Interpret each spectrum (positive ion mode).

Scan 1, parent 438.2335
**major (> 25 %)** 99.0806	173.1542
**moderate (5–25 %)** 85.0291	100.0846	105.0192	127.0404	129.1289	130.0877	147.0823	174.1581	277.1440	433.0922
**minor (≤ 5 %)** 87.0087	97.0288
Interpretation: Best ion formula, uncertain: C19H36NO10+. This ion alone may not settle the call. tR 3.3 min.
Fragment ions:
- 85.0291: C4H5O2+
- 87.0087: C3H3O3+
- 97.0288: C5H5O2+
- 99.0806: C6H11O+
- 105.0192: C3H5O4+
- 173.1542: C10H21O2+
- 277.1440: C16H21O4+

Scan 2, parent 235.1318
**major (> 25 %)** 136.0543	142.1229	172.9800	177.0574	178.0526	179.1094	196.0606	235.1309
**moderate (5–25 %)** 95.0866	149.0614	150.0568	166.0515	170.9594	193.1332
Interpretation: Fragments with one fitting formula: 142.1229 C8H16NO+. tR 3.3 min.

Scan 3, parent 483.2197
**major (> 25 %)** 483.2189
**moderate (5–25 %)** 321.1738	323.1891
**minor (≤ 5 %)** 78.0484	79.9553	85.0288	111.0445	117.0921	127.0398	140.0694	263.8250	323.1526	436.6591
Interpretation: Ion formula C22H36NaO10+; adduct and structure open. This ion alone may not settle the call. tR 3.4 min.

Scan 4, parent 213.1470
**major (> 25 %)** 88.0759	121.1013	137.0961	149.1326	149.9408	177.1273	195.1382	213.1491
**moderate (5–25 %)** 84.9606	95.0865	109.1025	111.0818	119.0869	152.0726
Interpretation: Fragments with one fitting formula: 149.1326 C11H17+, 121.1013 C9H13+. tR 3.4 min.

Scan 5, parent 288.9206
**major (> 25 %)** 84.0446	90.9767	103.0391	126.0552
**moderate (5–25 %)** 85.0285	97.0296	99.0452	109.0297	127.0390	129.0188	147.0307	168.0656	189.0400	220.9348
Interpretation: Reads as inorganic or metal-containing ion. This scan alone may not settle the call. tR 3.4 min.

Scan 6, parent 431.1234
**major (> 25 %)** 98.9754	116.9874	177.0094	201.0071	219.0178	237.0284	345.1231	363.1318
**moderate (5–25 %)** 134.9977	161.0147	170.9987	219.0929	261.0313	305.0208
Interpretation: Neutral losses: C3H2O3 to 345.1231. Candidate ion formulas, none certain: C16H23N4O8S+ (100% of fragment height). tR 3.4 min.

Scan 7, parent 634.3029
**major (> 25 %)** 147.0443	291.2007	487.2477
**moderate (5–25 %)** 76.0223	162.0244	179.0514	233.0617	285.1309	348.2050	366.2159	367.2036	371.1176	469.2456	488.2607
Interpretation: Best ion formula, uncertain: C28H48N3O11S+. This scan alone may not settle the call. tR 3.4 min.
Fragment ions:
- 76.0223: C2H6NS+
- 147.0443: C9H7O2+
- 162.0244: C8H6N2S+•
- 179.0514: C8H9N3S+•
- 233.0617: C4H13N2O9+
- 291.2007: C15H31O3S+
- 348.2050: C19H28N2O4+•
- 366.2159: C19H30N2O5+•
- 367.2036: C19H31N2O3S+
- 487.2477: C23H39N2O7S+

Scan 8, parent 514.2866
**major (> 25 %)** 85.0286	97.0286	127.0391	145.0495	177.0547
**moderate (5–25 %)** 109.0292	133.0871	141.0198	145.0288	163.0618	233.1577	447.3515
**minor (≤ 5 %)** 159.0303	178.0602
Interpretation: C22H44NO12+; most likely C22H40O12 as [M+NH4]+. No structure assigned. tR 3.5 min.
Fragment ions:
- 85.0286: C4H5O2+
- 97.0286: C5H5O2+
- 109.0292: C6H5O2+
- 127.0391: C6H7O3+
- 145.0288: C9H5O2+
- 145.0495: C6H9O4+
- 177.0547: C10H9O3+

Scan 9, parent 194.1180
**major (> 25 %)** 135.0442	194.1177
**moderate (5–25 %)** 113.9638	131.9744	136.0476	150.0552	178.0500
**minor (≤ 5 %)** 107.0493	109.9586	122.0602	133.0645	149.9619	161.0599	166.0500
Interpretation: C11H16NO2+; most likely C11H15NO2 as [M+H]+. No structure assigned. tR 3.5 min.
Fragment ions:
- 107.0493: C7H7O+ (C4H9NO lost)
- 133.0645: C9H9O+ (C2H7NO lost)
- 135.0442: C8H7O2+ (C3H9N lost)
- 150.0552: C8H8NO2+ (C3H8 lost)
- 194.1177: C11H16NO2+ (precursor)

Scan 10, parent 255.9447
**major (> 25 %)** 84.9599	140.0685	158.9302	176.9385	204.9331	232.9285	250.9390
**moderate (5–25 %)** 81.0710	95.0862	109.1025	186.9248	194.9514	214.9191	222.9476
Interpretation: Reads as inorganic or metal-containing ion. tR 3.5 min.

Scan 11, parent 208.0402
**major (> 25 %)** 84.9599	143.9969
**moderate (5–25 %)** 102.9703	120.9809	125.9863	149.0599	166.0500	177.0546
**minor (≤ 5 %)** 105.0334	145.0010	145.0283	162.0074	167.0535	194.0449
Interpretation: Reads as calcium adduct ion (CaC7H10N3O2+). This scan alone may not settle the call. tR 3.5 min.

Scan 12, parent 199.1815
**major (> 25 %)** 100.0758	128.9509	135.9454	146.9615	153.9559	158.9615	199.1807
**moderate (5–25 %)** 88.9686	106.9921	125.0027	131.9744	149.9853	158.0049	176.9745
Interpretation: Best ion formula, uncertain: C11H23N2O+. The call may need more than this one scan. Some main peaks are unassigned, so the spectrum may be mixed. tR 3.5 min.

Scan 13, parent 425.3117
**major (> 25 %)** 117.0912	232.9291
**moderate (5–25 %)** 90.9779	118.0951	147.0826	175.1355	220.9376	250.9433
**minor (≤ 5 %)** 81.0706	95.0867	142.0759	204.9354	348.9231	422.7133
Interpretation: Likely PPG (7), CC(O)COC(C)COC(C)COC(C)COC(C)COC(C)COC(C)CO (C21H44O8, [M+H]+). Some main peaks are unassigned, so the spectrum may be mixed. tR 3.5 min.

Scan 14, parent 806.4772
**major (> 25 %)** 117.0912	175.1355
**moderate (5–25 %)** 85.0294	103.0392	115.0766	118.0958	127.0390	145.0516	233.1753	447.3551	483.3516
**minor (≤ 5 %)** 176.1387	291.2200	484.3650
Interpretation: Fragments with one fitting formula: 127.0390 C6H7O3+, 117.0912 C6H13O2+, 103.0392 C4H7O3+. tR 3.5 min.

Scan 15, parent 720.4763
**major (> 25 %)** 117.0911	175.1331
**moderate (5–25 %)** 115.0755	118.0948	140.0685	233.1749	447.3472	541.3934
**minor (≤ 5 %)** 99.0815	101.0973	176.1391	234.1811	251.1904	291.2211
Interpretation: Fragments with one fitting formula: 117.0911 C6H13O2+, 115.0755 C6H11O2+. tR 3.5 min.

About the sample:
Species: Zea mays with Bacillus subtilis
Mass spectrometer: Q-Exactive
Preparation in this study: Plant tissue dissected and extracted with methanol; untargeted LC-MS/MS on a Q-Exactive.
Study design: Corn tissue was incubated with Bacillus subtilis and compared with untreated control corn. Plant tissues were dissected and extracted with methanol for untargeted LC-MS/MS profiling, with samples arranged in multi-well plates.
Treatment: Bacillus subtilis inoculation
Material: corn plant tissue
Extract: methanol
Study: Corn-Bacillus Interaction V
